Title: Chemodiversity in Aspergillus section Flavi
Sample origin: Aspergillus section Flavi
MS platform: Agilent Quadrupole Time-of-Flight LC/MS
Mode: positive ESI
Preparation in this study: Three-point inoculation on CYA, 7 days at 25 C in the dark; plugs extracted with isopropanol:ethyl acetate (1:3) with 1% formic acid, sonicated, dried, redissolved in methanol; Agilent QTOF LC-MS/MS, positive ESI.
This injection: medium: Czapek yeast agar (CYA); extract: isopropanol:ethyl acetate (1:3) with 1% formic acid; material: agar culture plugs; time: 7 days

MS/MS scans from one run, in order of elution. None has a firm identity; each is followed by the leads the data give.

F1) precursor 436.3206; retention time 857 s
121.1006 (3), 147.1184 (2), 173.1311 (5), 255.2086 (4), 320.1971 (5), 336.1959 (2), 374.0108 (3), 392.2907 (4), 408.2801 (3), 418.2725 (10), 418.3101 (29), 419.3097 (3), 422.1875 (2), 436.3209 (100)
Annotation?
Ion formula probably C29H42NO2+.

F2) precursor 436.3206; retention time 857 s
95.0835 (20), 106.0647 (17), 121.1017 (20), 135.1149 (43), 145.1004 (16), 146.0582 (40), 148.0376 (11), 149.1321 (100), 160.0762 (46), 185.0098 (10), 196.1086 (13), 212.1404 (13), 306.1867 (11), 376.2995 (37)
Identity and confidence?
Ion formula probably C29H42NO2+. Estimated probability 0.83.
Peak formulas, by exact mass: 376.2995: C27H38N+; 160.0762: C10H10NO+; 149.1321: C11H17+; 145.1004: C11H13+; 121.1017: C9H13+; 106.0647: C7H8N+

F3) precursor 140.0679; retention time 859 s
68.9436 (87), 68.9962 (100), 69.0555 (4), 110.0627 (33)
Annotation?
Composition C5H11NNaO2+; not identified further. A better scan would help confirm this. Some main peaks are unassigned, so the spectrum may be mixed.

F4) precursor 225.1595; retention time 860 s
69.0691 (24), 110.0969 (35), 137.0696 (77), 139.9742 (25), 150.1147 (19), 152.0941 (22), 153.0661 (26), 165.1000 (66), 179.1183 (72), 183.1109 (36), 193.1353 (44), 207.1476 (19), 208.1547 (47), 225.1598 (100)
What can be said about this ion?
Ion formula probably C12H21N2O2+.

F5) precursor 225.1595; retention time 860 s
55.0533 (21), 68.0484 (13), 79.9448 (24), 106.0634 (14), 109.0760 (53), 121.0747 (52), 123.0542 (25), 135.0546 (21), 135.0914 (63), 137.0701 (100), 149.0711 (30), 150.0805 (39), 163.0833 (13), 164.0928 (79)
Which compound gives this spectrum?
C12H21N2O2+; most likely C12H20N2O2 as [M+H]+. No structure assigned. Estimated probability 0.75.
Ranked candidates for C12H20N2O2 [M+H]+: Deoxyneo-beta-hydroxyaspergillic acid, CC(C)Cc1ncc(CC(C)(C)O)[nH]c1=O 0.08; Ochramide A, CC(C)Cc1cnc(C(O)C(C)C)c(=O)[nH]1 0.06; 1-(6-methoxypyridazin-3-yl)heptan-1-ol, CCCCCCC(O)c1ccc(OC)nn1 0.04; not listed 0.82
Peak formulas, by exact mass: 137.0701: C7H9N2O+; 135.0914: C8H11N2+; 123.0542: C6H7N2O+; 109.0760: C6H9N2+; 68.0484: C4H6N+; 55.0533: C4H7+

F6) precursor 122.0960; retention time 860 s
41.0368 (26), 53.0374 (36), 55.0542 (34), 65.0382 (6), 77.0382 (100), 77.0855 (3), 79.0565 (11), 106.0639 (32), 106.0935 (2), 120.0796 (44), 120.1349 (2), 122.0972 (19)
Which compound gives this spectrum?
Composition C8H12N+; not identified further. A better scan would help confirm this.

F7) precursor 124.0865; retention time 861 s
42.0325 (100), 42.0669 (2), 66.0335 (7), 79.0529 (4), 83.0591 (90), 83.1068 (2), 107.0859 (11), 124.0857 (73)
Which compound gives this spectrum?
Composition C6H10N3+; not identified further. A better scan would help confirm this.

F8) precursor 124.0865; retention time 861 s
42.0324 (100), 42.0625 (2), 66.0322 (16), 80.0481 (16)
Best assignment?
Composition C6H10N3+; not identified further. A better scan would help confirm this.

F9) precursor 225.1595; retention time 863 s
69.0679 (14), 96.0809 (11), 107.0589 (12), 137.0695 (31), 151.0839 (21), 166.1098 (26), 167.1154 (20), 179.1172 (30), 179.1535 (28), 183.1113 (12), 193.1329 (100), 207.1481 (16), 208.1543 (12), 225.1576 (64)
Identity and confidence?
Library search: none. No formula scored well. Neutral losses: H2O to 207.1481, CH4O to 193.1329, CH2O2 to 179.1535, C2H6O to 179.1172. Fragments with one fitting formula: 96.0809 C6H10N+.

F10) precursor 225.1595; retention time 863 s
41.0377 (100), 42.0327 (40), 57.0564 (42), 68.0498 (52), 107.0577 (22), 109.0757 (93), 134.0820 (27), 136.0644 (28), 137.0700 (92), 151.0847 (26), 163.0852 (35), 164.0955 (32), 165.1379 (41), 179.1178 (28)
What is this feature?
C12H21N2O2+; most likely C12H20N2O2 as [M+H]+. No structure assigned. Estimated probability 0.73.
Peak formulas, by exact mass: 179.1178: C10H15N2O+; 165.1379: C10H17N2+; 137.0700: C7H9N2O+; 109.0757: C6H9N2+; 68.0498: C4H6N+; 41.0377: C3H5+

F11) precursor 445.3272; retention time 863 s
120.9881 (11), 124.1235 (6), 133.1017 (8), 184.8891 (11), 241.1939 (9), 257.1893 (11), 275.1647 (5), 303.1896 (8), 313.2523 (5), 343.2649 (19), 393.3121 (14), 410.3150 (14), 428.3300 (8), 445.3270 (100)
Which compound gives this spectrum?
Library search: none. No formula scored well. Fragments with one fitting formula: 133.1017 C10H13+.

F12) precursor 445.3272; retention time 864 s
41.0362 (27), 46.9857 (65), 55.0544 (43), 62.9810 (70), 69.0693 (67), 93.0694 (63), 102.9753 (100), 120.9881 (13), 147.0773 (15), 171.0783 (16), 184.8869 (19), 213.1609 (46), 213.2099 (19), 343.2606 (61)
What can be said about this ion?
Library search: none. No formula scored well. Fragments with one fitting formula: 93.0694 C7H9+, 69.0693 C5H9+, 55.0544 C4H7+.

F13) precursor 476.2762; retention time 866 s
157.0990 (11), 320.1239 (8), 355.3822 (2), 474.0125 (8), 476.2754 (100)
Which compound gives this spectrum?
Ion formula probably C28H39NNaO4+. This ion alone may not settle the call. Estimated probability 0.64.
Peak formulas, by exact mass: 476.2754: precursor; 320.1239: C18H19NNaO3+

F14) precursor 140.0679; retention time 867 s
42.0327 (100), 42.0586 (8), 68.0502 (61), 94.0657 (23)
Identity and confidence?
Ion formula probably C5H11NNaO2+. A better scan would help confirm this.

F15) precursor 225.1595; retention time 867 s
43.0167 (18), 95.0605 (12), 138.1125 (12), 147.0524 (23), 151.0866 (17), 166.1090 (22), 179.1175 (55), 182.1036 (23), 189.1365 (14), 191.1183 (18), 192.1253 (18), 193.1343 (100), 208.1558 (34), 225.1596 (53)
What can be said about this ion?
Ion formula probably C12H21N2O2+.

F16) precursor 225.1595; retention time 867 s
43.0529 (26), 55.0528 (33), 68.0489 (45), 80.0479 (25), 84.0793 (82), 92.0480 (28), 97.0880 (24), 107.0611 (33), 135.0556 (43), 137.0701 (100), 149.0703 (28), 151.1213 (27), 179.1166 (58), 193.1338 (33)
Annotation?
C12H21N2O2+; most likely C12H20N2O2 as [M+H]+. No structure assigned.

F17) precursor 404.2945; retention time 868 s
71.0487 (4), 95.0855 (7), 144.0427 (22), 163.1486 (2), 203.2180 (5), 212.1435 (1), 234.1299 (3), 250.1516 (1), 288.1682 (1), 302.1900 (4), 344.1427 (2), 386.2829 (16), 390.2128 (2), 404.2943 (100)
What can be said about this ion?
C28H38NO+; most likely C28H37NO as [M+H]+. No structure assigned. A better scan would help confirm this. Estimated probability 0.82.
Ranked candidates for C28H37NO [M+H]+: C=C(C)C1=C(c2c[nH]c3ccccc23)C2C(C)CCC3(C)C(C)CCC(O)C23CC1 0.11; CC1CCC2(C)C(C)CCC(O)C23CCC2=C(c4c[nH]c5cccc(c45)C2(C)C)C13 0.03; not listed 0.86
Peak formulas, by exact mass: 404.2943: precursor; 386.2829: C28H36N+; 302.1900: C22H24N+; 212.1435: C15H18N+; 163.1486: C12H19+; 95.0855: C7H11+; 71.0487: C4H7O+

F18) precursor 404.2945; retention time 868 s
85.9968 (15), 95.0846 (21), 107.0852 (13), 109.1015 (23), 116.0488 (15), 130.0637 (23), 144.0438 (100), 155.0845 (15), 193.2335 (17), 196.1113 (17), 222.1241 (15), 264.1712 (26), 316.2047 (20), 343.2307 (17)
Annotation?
C28H38NO+; most likely C28H37NO as [M+H]+. No structure assigned. A better scan would help confirm this. Estimated probability 0.82.
Ranked candidates for C28H37NO [M+H]+: C=C(C)C1=C(c2c[nH]c3ccccc23)C2C(C)CCC3(C)C(C)CCC(O)C23CC1 0.11; CC1CCC2(C)C(C)CCC(O)C23CCC2=C(c4c[nH]c5cccc(c45)C2(C)C)C13 0.03; not listed 0.86
Peak formulas, by exact mass: 316.2047: C23H26N+; 196.1113: C14H14N+; 155.0845: C12H11+; 144.0438: C9H6NO+; 116.0488: C8H6N+; 109.1015: C8H13+; 107.0852: C8H11+; 95.0846: C7H11+

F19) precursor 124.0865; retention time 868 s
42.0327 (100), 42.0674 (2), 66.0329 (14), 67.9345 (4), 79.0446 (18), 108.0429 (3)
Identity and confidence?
Composition C6H10N3+; not identified further. A better scan would help confirm this.

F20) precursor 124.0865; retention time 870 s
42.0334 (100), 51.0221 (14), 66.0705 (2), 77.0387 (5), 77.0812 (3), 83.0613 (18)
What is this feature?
[M+H]+ of C6H9N3; best candidate, uncertain: 3,3'-Iminobispropanenitrile, N#CCCNCCC#N. Class: Organonitrogen compounds. Estimated probability 0.66.
Ranked candidates for C6H9N3 [M+H]+: 3,3'-Iminobispropanenitrile, N#CCCNCCC#N 0.66; 2,5-dimethylpyrimidin-4-amine, Cc1ncc(C)c(N)n1 0.10; not listed 0.24
Peak formulas, by exact mass: 51.0221: C4H3+; 42.0334: C2H4N+

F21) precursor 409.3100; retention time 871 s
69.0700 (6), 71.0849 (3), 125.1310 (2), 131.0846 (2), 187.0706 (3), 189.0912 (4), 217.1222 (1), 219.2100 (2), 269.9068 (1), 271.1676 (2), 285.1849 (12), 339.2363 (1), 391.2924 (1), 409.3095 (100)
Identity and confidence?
Ion formula probably C28H41O2+. Estimated probability 0.83.
Peak formulas, by exact mass: 409.3095: precursor; 285.1849: C19H25O2+; 271.1676: C18H23O2+; 219.2100: C16H27+; 217.1222: C14H17O2+; 189.0912: C12H13O2+; 131.0846: C10H11+; 71.0849: C5H11+; 69.0700: C5H9+

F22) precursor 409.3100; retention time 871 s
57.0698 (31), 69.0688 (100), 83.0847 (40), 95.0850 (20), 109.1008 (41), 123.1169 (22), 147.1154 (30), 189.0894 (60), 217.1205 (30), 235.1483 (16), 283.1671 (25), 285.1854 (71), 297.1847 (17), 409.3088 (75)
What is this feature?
Ion formula probably C28H41O2+. Estimated probability 0.61.
Ranked candidates for C28H40O2 [M+H]+: CC(C)=CCCC(C)=CCCC(C)=CCCC1(C)CC(=O)c2cc(C)c(C)cc2O1 0.15; CC(C)=CCCC(C)=CCCC(C)=CCCC1(C)CC(=O)c2ccc(C)c(C)c2O1 0.11; not listed 0.74
Peak formulas, by exact mass: 409.3088: precursor; 297.1847: C20H25O2+; 285.1854: C19H25O2+; 235.1483: C18H19+; 123.1169: C9H15+; 109.1008: C8H13+; 95.0850: C7H11+; 83.0847: C6H11+; 69.0688: C5H9+; 57.0698: C4H9+

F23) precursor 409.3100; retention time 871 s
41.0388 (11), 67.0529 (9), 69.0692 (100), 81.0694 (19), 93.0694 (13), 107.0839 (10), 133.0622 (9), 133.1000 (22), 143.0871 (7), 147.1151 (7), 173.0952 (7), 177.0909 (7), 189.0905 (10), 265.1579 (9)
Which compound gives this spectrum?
Ion formula probably C28H41O2+. Estimated probability 0.59.
Peak formulas, by exact mass: 265.1579: C19H21O+; 189.0905: C12H13O2+; 177.0909: C11H13O2+; 173.0952: C12H13O+; 133.1000: C10H13+; 93.0694: C7H9+; 81.0694: C6H9+; 69.0692: C5H9+; 41.0388: C3H5+

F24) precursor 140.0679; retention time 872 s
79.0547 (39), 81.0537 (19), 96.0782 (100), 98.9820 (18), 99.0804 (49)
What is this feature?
Composition C5H11NNaO2+; not identified further. A better scan would help confirm this.

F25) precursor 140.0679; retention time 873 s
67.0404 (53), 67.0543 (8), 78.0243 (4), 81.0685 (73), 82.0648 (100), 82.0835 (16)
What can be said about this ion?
Ion formula probably C5H11NNaO2+. A better scan would help confirm this.

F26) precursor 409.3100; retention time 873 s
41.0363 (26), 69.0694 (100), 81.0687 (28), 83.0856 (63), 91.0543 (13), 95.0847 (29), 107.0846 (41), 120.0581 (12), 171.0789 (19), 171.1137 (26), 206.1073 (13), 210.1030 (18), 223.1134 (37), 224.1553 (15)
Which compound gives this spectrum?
Ion formula probably C28H41O2+. Estimated probability 0.57.
Peak formulas, by exact mass: 224.1553: C17H20+•; 210.1030: C15H14O+•; 107.0846: C8H11+; 95.0847: C7H11+; 91.0543: C7H7+; 83.0856: C6H11+; 69.0694: C5H9+

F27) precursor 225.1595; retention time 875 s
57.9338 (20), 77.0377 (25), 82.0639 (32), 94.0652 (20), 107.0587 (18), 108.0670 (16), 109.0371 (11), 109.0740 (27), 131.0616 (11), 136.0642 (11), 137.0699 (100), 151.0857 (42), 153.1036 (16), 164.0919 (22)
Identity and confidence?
C12H21N2O2+; most likely C12H20N2O2 as [M+H]+. No structure assigned.

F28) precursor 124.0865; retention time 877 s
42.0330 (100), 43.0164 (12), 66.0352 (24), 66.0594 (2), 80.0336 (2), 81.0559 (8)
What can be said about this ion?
C6H10N3+; most likely C6H9N3 as [M+H]+. No structure assigned. Estimated probability 0.79.
Ranked candidates for C6H9N3 [M+H]+: 2,4,6-trimethyl-1,3,5-triazine, Cc1nc(C)nc(C)n1 0.22; not listed 0.78
Peak formulas, by exact mass: 42.0330: C2H4N+

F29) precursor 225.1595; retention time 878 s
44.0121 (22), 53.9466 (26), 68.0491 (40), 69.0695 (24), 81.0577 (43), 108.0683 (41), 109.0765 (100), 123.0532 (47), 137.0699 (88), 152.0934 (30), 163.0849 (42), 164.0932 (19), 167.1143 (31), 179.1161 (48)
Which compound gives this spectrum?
C12H21N2O2+; most likely C12H20N2O2 as [M+H]+. No structure assigned. Estimated probability 0.71.
Peak formulas, by exact mass: 164.0932: C9H12N2O+•; 152.0934: C8H12N2O+•; 137.0699: C7H9N2O+; 109.0765: C6H9N2+; 108.0683: C6H8N2+•; 69.0695: C5H9+; 68.0491: C4H6N+; 44.0121: CH2NO+
